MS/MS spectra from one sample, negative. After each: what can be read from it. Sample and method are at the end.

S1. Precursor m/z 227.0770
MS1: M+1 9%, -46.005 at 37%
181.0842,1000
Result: Ion formula probably C7H15O8-. A better scan would help confirm this. Some main peaks are unassigned, so the spectrum may be mixed. Retention time: 461 s. Collision energy 35.

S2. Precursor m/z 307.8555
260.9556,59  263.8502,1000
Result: Likely inorganic or metal-containing ion. A better scan would help confirm this. Retention time: 462 s. Collision energy 35.

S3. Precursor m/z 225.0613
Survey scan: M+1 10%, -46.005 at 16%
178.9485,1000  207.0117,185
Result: Ion formula probably C7H13O8-. A better scan would help confirm this. Some main peaks are unassigned, so the spectrum may be mixed. Retention time: 465 s. Collision energy 35.

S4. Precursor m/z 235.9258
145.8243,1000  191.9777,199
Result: Likely inorganic or metal-containing ion. Retention time: 467 s. Collision energy 35.

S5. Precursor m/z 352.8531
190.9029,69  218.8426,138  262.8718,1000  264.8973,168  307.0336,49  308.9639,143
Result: Likely inorganic or metal-containing ion. Retention time: 469 s. Collision energy 35.

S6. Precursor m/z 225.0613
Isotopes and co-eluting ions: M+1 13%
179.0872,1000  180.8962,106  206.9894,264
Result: Ion formula probably C7H13O8-. A better scan would help confirm this. Some main peaks are unassigned, so the spectrum may be mixed. Retention time: 471 s. Collision energy 35.

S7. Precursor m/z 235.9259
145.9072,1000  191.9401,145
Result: Likely inorganic or metal-containing ion. Retention time: 471 s. Collision energy 35.

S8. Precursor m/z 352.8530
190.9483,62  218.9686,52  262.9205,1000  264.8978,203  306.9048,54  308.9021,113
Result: Likely inorganic or metal-containing ion. Retention time: 472 s. Collision energy 35.

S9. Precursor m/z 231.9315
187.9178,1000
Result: Ion formula probably C5H2N3O2S3-. Retention time: 472 s. Collision energy 35.
Peak assignments: m/z 187.9178 C4N2OS3-•

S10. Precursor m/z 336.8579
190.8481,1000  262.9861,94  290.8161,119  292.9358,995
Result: Likely inorganic or metal-containing ion. Retention time: 475 s. Collision energy 35.

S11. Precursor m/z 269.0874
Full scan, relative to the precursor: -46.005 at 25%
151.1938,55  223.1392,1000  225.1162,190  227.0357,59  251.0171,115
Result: Ion formula probably C9H17O9-. Another ion of the same compound would help confirm this. Some main peaks are unassigned, so the spectrum may be mixed. Retention time: 477 s. Collision energy 35.

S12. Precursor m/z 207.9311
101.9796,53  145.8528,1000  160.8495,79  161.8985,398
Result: Likely inorganic or metal-containing ion. Retention time: 478 s. Collision energy 35.

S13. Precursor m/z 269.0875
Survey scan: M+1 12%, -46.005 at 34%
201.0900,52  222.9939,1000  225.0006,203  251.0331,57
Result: Ion formula probably C9H17O9-. Another ion of the same compound would help confirm this. Some main peaks are unassigned, so the spectrum may be mixed. Retention time: 481 s. Collision energy 35.

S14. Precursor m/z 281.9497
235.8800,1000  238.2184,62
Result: Likely inorganic or metal-containing ion. Retention time: 482 s. Collision energy 35.

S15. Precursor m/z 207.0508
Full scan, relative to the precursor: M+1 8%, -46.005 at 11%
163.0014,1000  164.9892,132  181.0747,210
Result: Ion formula probably C7H11O7-. Some main peaks are unassigned, so the spectrum may be mixed. Retention time: 483 s. Collision energy 35.

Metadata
Listed for the study as a whole: Petroselinum crispum, blank sample
Acquired on: LTQ-FT (Thermo Fisher Scientific)
Sample metadata: cultivar: Paramount; tissue: root; organism: Petroselinum crispum; treatment: cultivation shelf grown, 34S labeled
Study: LC-MS analysis of parsley
Repository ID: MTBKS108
